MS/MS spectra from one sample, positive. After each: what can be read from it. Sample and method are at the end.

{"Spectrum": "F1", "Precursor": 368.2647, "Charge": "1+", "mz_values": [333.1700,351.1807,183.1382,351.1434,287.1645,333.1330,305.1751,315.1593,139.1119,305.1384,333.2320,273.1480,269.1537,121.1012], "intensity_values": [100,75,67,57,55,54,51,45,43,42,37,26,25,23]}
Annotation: Fragments with one fitting formula: 139.1119 C9H15O+, 121.1012 C9H13+. RT 399 s.

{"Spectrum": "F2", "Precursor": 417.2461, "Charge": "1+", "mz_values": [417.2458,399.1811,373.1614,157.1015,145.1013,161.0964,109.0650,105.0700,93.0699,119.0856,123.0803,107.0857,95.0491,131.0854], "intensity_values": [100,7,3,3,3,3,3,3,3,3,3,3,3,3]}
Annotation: C19H38NaO8+; most likely C19H38O8 as [M+Na]+. No structure assigned. This ion alone may not settle the call. Estimated probability 0.84. RT 406 s.

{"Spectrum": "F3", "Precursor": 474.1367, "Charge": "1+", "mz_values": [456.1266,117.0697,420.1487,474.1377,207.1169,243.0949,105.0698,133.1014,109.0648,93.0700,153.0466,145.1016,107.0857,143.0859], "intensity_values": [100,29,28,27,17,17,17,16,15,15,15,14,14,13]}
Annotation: Candidate ion formulas, none certain: C16H29NO13P+ (score 0.90, explains 90%). If right, neutral C16H28NO13P, [M+H]+. Precursor loses H2O to 456.1266. Fragments with one fitting formula: 133.1014 C10H13+, 117.0697 C9H9+, 109.0648 C7H9O+, 105.0698 C8H9+, 93.0700 C7H9+. RT 410 s.

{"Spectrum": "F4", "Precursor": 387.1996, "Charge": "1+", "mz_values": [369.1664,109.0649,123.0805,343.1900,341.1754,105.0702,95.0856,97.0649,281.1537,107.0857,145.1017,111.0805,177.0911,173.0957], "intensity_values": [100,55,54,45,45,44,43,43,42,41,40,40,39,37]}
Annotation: Ion formula probably C17H32NaO8+. This ion alone may not settle the call. Estimated probability 0.58. RT 416 s.

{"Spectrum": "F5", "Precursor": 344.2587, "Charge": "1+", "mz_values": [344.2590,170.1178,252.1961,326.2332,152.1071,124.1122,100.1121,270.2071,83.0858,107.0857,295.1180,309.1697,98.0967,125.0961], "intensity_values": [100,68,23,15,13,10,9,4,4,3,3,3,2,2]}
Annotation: C22H34NO2+; most likely C22H33NO2 as [M+H]+. No structure assigned. Estimated probability 0.85. RT 417 s.

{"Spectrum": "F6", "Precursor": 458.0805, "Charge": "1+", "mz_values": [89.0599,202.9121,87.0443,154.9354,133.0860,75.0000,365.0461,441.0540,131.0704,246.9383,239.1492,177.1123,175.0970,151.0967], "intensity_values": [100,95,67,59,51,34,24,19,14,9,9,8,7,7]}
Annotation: Precursor loses NH3 to 441.0540. Fragments with one fitting formula: 151.0967 C6H15O4+, 133.0860 C6H13O3+, 131.0704 C6H11O3+, 89.0599 C4H9O2+, 87.0443 C4H7O2+. RT 417 s.

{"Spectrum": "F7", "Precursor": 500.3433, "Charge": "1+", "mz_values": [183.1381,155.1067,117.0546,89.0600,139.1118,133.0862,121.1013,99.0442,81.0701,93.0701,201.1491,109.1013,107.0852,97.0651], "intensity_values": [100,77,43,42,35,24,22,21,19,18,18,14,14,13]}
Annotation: C23H50NO10+; most likely C23H46O10 as [M+NH4]+. No structure assigned. A better scan would help confirm this. Estimated probability 0.83. RT 418 s.

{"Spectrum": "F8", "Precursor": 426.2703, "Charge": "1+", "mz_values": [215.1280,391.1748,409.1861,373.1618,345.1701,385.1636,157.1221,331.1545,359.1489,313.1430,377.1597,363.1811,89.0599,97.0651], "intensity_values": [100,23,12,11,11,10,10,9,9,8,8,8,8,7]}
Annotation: Ion formula probably C19H40NO9+. This spectrum alone may not be enough to confirm it. Estimated probability 0.55. RT 424 s.

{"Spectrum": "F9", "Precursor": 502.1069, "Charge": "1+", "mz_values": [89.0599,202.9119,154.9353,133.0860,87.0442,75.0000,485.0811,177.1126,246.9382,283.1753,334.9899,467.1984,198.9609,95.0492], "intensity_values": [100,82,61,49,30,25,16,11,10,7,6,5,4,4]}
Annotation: Precursor loses NH3 to 485.0811. Fragments with one fitting formula: 133.0860 C6H13O3+, 89.0599 C4H9O2+, 87.0442 C4H7O2+. RT 428 s.

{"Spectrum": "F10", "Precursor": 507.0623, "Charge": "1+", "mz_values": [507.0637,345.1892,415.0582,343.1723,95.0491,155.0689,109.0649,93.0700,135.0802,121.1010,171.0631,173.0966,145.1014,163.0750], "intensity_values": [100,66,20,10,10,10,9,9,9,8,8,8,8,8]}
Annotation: Fragments with one fitting formula: 135.0802 C9H11O+, 121.1010 C9H13+, 109.0649 C7H9O+, 95.0491 C6H7O+, 93.0700 C7H9+. RT 428 s.

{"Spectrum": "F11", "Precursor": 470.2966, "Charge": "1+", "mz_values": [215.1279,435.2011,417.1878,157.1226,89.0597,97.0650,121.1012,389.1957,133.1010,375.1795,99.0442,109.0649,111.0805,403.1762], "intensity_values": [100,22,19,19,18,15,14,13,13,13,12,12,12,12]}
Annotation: Candidate ion formulas, none certain: C21H44NO10+ (score 0.20, explains 67%). Fragments with one fitting formula: 157.1226 C9H17O2+, 133.1010 C10H13+, 121.1012 C9H13+, 97.0650 C6H9O+, 89.0597 C4H9O2+. RT 432 s.

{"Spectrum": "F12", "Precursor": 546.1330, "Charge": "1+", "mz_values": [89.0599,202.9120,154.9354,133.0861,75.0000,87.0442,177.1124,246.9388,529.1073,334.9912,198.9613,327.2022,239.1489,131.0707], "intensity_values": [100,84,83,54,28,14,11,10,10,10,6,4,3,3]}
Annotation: Precursor loses NH3 to 529.1073. Fragments with one fitting formula: 133.0861 C6H13O3+, 89.0599 C4H9O2+, 87.0442 C4H7O2+. RT 433 s.

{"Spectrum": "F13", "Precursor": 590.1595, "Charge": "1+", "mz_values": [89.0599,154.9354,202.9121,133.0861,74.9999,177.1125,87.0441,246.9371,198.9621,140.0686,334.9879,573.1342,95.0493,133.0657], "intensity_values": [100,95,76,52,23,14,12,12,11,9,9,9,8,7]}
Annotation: Fragments with one fitting formula: 133.0861 C6H13O3+, 95.0493 C6H7O+, 89.0599 C4H9O2+, 87.0441 C4H7O2+. RT 441 s.

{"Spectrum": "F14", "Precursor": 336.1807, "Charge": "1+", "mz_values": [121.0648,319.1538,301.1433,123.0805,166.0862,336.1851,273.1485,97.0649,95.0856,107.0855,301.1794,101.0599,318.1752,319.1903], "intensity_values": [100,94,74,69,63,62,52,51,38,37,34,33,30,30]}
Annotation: Candidate ion formulas, none certain: C18H26NO5+ (score 0.89, explains 87%). If right, neutral C18H22O5, [M+NH4]+. Precursor loses NH3 to 319.1538, H2O + NH3 to 301.1433. Fragments with one fitting formula: 121.0648 C8H9O+, 107.0855 C8H11+, 101.0599 C5H9O2+, 97.0649 C6H9O+, 95.0856 C7H11+. RT 448 s.

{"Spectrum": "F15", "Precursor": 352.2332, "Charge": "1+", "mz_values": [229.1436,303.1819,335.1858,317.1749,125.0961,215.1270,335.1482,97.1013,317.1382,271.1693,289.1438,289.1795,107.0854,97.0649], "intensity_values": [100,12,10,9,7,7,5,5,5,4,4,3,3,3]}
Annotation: Ion formula C16H34NO7+; adduct and structure open. Much of the strong signal is not assigned to this ion. RT 454 s.

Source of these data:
Source given for the study: environmental samples
Mass spectrometer: Q Exactive
Time: initial
Material: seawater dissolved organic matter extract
Setting: dark incubation experiment
Extract: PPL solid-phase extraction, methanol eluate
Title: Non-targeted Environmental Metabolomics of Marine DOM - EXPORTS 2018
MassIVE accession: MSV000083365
